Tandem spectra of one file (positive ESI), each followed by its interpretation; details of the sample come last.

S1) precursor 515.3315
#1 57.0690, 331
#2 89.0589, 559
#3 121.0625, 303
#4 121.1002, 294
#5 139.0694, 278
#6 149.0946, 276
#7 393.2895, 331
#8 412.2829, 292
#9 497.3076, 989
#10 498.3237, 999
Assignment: Small ions: 89.0589 C4H9O2+, 57.0690 C4H9+. Often a marker: 89.0589 (polyethylene glycol unit); isomers are possible. No formula scored well. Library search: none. Eluted at 159 s.

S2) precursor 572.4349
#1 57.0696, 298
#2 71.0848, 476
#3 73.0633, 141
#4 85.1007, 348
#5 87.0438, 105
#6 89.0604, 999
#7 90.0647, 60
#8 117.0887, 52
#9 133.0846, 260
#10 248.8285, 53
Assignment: Tentatively CCCCCCCCCCOCCOCCOCCOCCOCCOCCOCCOCCOCCO or a related isomer (C28H58O10, [M+NH4]+). Likely class: Organooxygen compounds. (p = 0.52). Eluted at 141 s.
Fragment ions: m/z 57.0696 C4H9+ | m/z 71.0848 C5H11+ | m/z 73.0633 C4H9O+ | m/z 85.1007 C6H13+ | m/z 87.0438 C4H7O2+ | m/z 89.0604 C4H9O2+ | m/z 133.0846 C6H13O3+
Candidates for C28H58O10 [M+NH4]+, with the chance of each: 52% CCCCCCCCCCOCCOCCOCCOCCOCCOCCOCCOCCOCCO | 4% CC(C)CCCCCCCOCCOCCOCCOCCOCCOCCOCCOCCOCCO | 44% not listed

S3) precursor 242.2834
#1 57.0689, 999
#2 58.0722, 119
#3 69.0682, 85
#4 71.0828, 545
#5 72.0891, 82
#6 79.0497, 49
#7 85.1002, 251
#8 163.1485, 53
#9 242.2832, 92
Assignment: Composition C16H36N+; not identified further. Likely class: Organonitrogen compounds. This scan alone may not settle the call. (p = 0.98). Eluted at 156 s.
Fragment ions: m/z 57.0689 C4H9+ (loss of C12H27N) | m/z 69.0682 C5H9+ (loss of C11H27N) | m/z 85.1002 C6H13+ (loss of C10H23N) | m/z 242.2832 C16H36N+ precursor

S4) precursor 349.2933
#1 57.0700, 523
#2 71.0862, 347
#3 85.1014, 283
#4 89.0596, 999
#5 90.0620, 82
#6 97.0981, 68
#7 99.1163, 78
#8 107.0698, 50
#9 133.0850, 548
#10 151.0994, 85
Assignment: [M+H]+ of C19H40O5; probably 2-[2-[2-(2-undecoxyethoxy)ethoxy]ethoxy]ethanol, CCCCCCCCCCCOCCOCCOCCOCCO or a near isomer. Likely class: Organooxygen compounds. (p = 0.71). Eluted at 152 s.
Fragment ions: m/z 57.0700 C4H9+ | m/z 71.0862 C5H11+ | m/z 85.1014 C6H13+ | m/z 99.1163 C7H15+ | m/z 107.0698 C4H11O3+
Candidates for C19H40O5 [M+H]+, with the chance of each: 71% 2-[2-[2-(2-undecoxyethoxy)ethoxy]ethoxy]ethanol, CCCCCCCCCCCOCCOCCOCCOCCO | 29% not listed

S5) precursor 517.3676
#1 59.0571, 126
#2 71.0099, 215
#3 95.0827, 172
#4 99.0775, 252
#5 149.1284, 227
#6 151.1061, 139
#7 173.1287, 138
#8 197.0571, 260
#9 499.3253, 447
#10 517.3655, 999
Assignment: Composition C26H54NaO8+; not identified further. Another ion of the same compound would help confirm this. Eluted at 157 s.

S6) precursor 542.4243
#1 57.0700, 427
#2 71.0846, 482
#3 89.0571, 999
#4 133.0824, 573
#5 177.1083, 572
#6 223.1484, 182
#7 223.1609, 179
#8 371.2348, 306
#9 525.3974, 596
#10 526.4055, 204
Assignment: Composition C27H60NO9+; not identified further. This scan alone may not settle the call. Some main peaks are unassigned, so the spectrum may be mixed. Eluted at 149 s.

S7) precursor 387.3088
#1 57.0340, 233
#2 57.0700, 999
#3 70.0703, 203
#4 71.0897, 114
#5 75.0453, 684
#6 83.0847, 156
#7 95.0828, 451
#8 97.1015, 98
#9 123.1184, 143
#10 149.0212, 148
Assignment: A weak lead: MG 19:1;O, C22H42O5, [M+H]+. (p = 0.51). Eluted at 160 s.
Fragment ions: m/z 57.0340 C3H5O+ | m/z 57.0700 C4H9+ | m/z 75.0453 C3H7O2+ | m/z 83.0847 C6H11+ | m/z 97.1015 C7H13+

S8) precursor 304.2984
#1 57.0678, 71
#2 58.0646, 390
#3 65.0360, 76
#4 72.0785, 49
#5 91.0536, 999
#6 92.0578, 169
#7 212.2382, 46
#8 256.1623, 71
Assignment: [M]+ of C21H38N: Benzododecinium, CCCCCCCCCCCC[N+](C)(C)Cc1ccccc1, or an isomer much like it. Likely class: Benzene and substituted derivatives. This scan alone may not settle the call. (p = 0.90). Eluted at 155 s.
Fragment ions: m/z 58.0646 C3H8N+ | m/z 91.0536 C7H7+ | m/z 212.2382 C14H30N+ (loss of C7H8)
Candidates for C21H38N [M]+, with the chance of each: 90% Benzododecinium, CCCCCCCCCCCC[N+](C)(C)Cc1ccccc1 | 10% not listed

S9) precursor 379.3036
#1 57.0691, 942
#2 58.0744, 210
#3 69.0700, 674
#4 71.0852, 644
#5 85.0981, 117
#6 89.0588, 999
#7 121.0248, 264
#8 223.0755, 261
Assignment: Tentatively 2-[2-[2-[2-(2-decoxyethoxy)ethoxy]ethoxy]ethoxy]ethanol, CCCCCCCCCCOCCOCCOCCOCCOCCO or a related isomer (C20H42O6, [M+H]+). (p = 0.64). Eluted at 144 s.
Fragment ions: m/z 57.0691 C4H9+ | m/z 69.0700 C5H9+ | m/z 71.0852 C5H11+ | m/z 89.0588 C4H9O2+
Candidates for C20H42O6 [M+H]+, with the chance of each: 64% 2-[2-[2-[2-(2-decoxyethoxy)ethoxy]ethoxy]ethoxy]ethanol, CCCCCCCCCCOCCOCCOCCOCCOCCO | 36% not listed

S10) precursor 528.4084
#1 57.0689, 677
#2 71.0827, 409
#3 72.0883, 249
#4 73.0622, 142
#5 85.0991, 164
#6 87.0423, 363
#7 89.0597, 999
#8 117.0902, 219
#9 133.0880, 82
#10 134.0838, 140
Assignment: Tentatively CCCCCCCCCCOCCOCCOCCOCCOCCOCCOCCOCCO or a related isomer (C26H54O9, [M+NH4]+). Likely class: Organooxygen compounds. (p = 0.67). Eluted at 142 s.
Fragment ions: m/z 57.0689 C4H9+ | m/z 87.0423 C4H7O2+ | m/z 89.0597 C4H9O2+ | m/z 117.0902 C6H13O2+
Candidates for C26H54O9 [M+NH4]+, with the chance of each: 67% CCCCCCCCCCOCCOCCOCCOCCOCCOCCOCCOCCO | 33% not listed

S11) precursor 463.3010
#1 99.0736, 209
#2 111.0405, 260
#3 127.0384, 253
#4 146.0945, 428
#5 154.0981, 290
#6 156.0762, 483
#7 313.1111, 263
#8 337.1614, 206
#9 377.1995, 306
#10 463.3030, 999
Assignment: Ion C25H44NaO6+, likely [M+Na]+ of C25H44O6; structure open. This scan alone may not settle the call. (p = 0.85). Eluted at 155 s.
Fragment ions: m/z 111.0405 C4H8NaO2+ | m/z 127.0384 C6H7O3+ | m/z 337.1614 C16H26NaO6+ (loss of C9H18) | m/z 463.3030 C25H44NaO6+ precursor
Candidates for C25H44O6 [M+Na]+, with the chance of each: 19% CCCCCCC(C)(C)c1ccc(OCCOCCOCCOCCOCCO)cc1 | 3% CCC(C)(C)CC(C)(C)c1ccc(OCCOCCOCCOCCOCCO)cc1 (in silico) | 78% not listed

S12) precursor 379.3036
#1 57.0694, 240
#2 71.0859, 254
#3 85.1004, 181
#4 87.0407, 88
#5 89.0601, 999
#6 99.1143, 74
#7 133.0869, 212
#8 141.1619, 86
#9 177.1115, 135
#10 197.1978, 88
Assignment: Tentatively 2-[2-[2-[2-(2-decoxyethoxy)ethoxy]ethoxy]ethoxy]ethanol, CCCCCCCCCCOCCOCCOCCOCCOCCO or a related isomer (C20H42O6, [M+H]+). (p = 0.62). Eluted at 144 s.
Fragment ions: m/z 57.0694 C4H9+ | m/z 71.0859 C5H11+ | m/z 85.1004 C6H13+ | m/z 89.0601 C4H9O2+ | m/z 133.0869 C6H13O3+ | m/z 141.1619 C10H21+ | m/z 177.1115 C8H17O4+
Candidates for C20H42O6 [M+H]+, with the chance of each: 62% 2-[2-[2-[2-(2-decoxyethoxy)ethoxy]ethoxy]ethoxy]ethanol, CCCCCCCCCCOCCOCCOCCOCCOCCO | 3% CCCCCCC(C)CCOCCOCCOCCOCCOCCO | 35% not listed

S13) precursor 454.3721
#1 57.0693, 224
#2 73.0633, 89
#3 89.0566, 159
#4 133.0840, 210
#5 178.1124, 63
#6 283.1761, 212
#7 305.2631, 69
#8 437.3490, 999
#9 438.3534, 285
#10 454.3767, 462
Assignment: Ion C23H52NO7+, likely [M+NH4]+ of C23H48O7; structure open. Likely class: Organooxygen compounds. This scan alone may not settle the call. (p = 0.92). Eluted at 151 s.
Fragment ions: m/z 57.0693 C4H9+ | m/z 73.0633 C4H9O+ | m/z 133.0840 C6H13O3+ | m/z 283.1761 C12H27O7+ (loss of C11H25N) | m/z 437.3490 C23H49O7+ (loss of NH3) | m/z 454.3767 C23H52NO7+ precursor
Candidates for C23H48O7 [M+NH4]+, with the chance of each: 19% CCCCCCCCCCCOCCOCCOCCOCCOCCOCCO | 81% not listed

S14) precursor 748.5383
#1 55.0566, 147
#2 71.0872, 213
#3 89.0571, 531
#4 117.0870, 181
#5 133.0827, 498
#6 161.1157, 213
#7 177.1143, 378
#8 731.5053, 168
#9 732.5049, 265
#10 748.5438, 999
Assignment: Tentative composition C36H78NO14+. This scan alone may not settle the call. Eluted at 140 s.

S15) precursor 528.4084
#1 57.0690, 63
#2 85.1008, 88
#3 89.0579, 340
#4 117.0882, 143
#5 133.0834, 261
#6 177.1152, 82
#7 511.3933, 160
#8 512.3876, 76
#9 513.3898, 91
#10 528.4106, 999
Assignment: Tentative composition C26H58NO9+. Eluted at 142 s.

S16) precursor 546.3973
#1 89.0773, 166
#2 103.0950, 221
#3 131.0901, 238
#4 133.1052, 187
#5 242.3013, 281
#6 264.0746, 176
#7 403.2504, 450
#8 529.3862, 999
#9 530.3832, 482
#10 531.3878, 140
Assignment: Composition C29H56NO8+; not identified further. This scan alone may not settle the call. Eluted at 154 s.

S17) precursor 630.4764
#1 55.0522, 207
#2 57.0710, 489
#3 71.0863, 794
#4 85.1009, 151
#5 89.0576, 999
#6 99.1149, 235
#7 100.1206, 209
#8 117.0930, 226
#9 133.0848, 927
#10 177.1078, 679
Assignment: Composition C31H68NO11+; not identified further. (p = 1.00). Eluted at 148 s.
Fragment ions: m/z 57.0710 C4H9+ | m/z 71.0863 C5H11+ | m/z 85.1009 C6H13+ | m/z 99.1149 C7H15+ | m/z 133.0848 C6H13O3+

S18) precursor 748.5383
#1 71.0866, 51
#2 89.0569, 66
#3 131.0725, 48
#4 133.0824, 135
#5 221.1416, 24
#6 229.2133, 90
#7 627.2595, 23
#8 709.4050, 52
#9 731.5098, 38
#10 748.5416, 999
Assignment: Tentative composition C36H78NO14+. Eluted at 140 s.

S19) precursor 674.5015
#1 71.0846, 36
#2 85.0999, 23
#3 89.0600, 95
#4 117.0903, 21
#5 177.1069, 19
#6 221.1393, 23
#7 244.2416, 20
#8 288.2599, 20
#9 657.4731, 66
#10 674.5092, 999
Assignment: Ion C33H72NO12+, likely [M+NH4]+ of C33H68O12; structure open. Likely class: Organooxygen compounds. (p = 0.75). Eluted at 146 s.
Fragment ions: m/z 71.0846 C5H11+ | m/z 85.0999 C6H13+ | m/z 89.0600 C4H9O2+ | m/z 117.0903 C6H13O2+ | m/z 221.1393 C10H21O5+ | m/z 657.4731 C33H69O12+ (loss of NH3) | m/z 674.5092 C33H72NO12+ precursor
Candidates for C33H68O12 [M+NH4]+, with the chance of each: 43% CCCCCCCCCCCOCCOCCOCCOCCOCCOCCOCCOCCOCCOCCOCCO | 4% CCCCCCOCCOCCOCCOCCOCCOCCOCCOCCOCCOCCOCCOCC(C)CC | 4% CCCCCCOCCOCCOCCOCCOCCOCCOCCOCCOCCOCCOCCOCCCCC | 49% not listed

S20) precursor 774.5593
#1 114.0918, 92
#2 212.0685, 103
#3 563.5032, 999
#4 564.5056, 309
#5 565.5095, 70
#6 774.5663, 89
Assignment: Tentatively CCCCCCC=CCCCCCCCC(=O)OC(COC(=O)CCCCCCCCCCCCCC)COP(=O)(O)OCCNC(=O)CCCCC or a related isomer (C42H80NO9P, [M+H]+). Likely class: Glycerophospholipids. (p = 0.50). Eluted at 147 s.
Fragment ions: m/z 114.0918 C6H12NO+ | m/z 563.5032 C36H67O4+ | m/z 774.5663 C42H81NO9P+ precursor

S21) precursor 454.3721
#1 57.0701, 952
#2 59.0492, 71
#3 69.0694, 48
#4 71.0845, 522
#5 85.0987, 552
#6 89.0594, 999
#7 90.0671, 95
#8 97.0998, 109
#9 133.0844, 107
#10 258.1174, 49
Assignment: Tentatively CCCCCCCCCCCOCCOCCOCCOCCOCCOCCO or a related isomer (C23H48O7, [M+NH4]+). (p = 0.53). Eluted at 151 s.
Fragment ions: m/z 57.0701 C4H9+ | m/z 59.0492 C3H7O+ | m/z 69.0694 C5H9+ | m/z 71.0845 C5H11+ | m/z 89.0594 C4H9O2+ | m/z 97.0998 C7H13+ | m/z 133.0844 C6H13O3+
Candidates for C23H48O7 [M+NH4]+, with the chance of each: 53% CCCCCCCCCCCOCCOCCOCCOCCOCCOCCO | 47% not listed

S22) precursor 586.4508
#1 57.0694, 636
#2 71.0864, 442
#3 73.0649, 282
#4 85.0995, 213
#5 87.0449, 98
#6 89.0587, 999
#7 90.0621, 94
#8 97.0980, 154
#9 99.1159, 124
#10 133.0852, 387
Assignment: Tentatively CCCCCCCCCCCOCCOCCOCCOCCOCCOCCOCCOCCOCCO or a related isomer (C29H60O10, [M+NH4]+). Likely class: Organooxygen compounds. (p = 0.50). Eluted at 148 s.
Fragment ions: m/z 57.0694 C4H9+ | m/z 71.0864 C5H11+ | m/z 73.0649 C4H9O+ | m/z 85.0995 C6H13+ | m/z 87.0449 C4H7O2+ | m/z 89.0587 C4H9O2+ | m/z 99.1159 C7H15+ | m/z 133.0852 C6H13O3+
Candidates for C29H60O10 [M+NH4]+, with the chance of each: 50% CCCCCCCCCCCOCCOCCOCCOCCOCCOCCOCCOCCOCCO | 50% not listed

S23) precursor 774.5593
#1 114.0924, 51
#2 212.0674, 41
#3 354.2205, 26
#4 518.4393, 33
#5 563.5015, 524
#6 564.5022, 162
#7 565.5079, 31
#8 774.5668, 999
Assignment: Tentative composition C42H81NO9P+. Likely class: Glycerophospholipids. (p = 0.76). Eluted at 147 s.
Fragment ions: m/z 114.0924 C6H12NO+ | m/z 212.0674 C6H15NO5P+ | m/z 518.4393 C29H60NO6+ | m/z 563.5015 C36H67O4+ | m/z 774.5668 C42H81NO9P+ precursor

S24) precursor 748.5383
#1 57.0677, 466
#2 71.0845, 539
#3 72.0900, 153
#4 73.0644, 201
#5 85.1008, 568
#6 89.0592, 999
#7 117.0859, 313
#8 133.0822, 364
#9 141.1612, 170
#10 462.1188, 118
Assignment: Tentative composition C36H78NO14+. This scan alone may not settle the call. (p = 0.73). Eluted at 140 s.
Fragment ions: m/z 71.0845 C5H11+ | m/z 73.0644 C4H9O+ | m/z 85.1008 C6H13+ | m/z 89.0592 C4H9O2+
Candidates for C36H74O14 [M+NH4]+, with the chance of each: 27% CCCCCCCCCCOCCOCCOCCOCCOCCOCCOCCOCCOCCOCCOCCOCCOCCO | 73% not listed

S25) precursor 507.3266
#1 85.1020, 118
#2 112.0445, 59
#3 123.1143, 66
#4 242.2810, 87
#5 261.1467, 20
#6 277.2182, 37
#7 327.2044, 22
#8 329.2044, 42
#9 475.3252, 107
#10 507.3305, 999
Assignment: Tentative composition C27H48NaO7+. Another ion of the same compound would help confirm this. Eluted at 155 s.

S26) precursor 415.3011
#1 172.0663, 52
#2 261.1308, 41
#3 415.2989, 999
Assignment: Composition C21H44NaO6+; not identified further. Another ion of the same compound would help confirm this. Eluted at 151 s.

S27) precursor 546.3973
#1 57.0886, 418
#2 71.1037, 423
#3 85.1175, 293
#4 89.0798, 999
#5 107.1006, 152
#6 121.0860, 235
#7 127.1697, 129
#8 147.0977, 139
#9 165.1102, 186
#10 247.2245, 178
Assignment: Composition C29H56NO8+; not identified further. This scan alone may not settle the call. Eluted at 154 s.

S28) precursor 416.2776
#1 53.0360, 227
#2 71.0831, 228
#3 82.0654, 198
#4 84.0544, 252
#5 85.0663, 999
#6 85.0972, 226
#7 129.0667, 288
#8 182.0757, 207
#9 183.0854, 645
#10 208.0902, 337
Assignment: Composition C25H38NO4+; not identified further. This scan alone may not settle the call. Some main peaks are unassigned, so the spectrum may be mixed. Eluted at 162 s.

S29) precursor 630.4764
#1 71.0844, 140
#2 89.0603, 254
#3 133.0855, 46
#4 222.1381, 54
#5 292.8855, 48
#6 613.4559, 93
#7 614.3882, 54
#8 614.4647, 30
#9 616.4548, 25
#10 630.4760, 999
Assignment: Tentative composition C31H68NO11+. (p = 0.56). Eluted at 148 s.
Fragment ions: m/z 71.0844 C5H11+ | m/z 89.0603 C4H9O2+ | m/z 133.0855 C6H13O3+ | m/z 613.4559 C31H65O11+ (loss of NH3) | m/z 630.4760 C31H68NO11+ precursor
Candidates for C31H64O11 [M+NH4]+, with the chance of each: 14% CCCCCCCCCCCOCCOCCOCCOCCOCCOCCOCCOCCOCCOCCO | 86% not listed

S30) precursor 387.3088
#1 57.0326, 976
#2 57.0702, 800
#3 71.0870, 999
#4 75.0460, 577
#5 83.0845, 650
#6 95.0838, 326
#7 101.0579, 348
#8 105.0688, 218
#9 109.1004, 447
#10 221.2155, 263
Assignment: Tentative composition C22H43O5+. This scan alone may not settle the call. (p = 0.88). Eluted at 160 s.
Fragment ions: m/z 57.0326 C3H5O+ | m/z 57.0702 C4H9+ | m/z 83.0845 C6H11+ | m/z 95.0838 C7H11+ | m/z 101.0579 C5H9O2+ | m/z 105.0688 C8H9+ | m/z 109.1004 C8H13+

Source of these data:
Sample origin: Antarctic bacteria
Instrument: Agilent QTOF
Sample metadata: medium: ISP4; treatment: untreated control
Data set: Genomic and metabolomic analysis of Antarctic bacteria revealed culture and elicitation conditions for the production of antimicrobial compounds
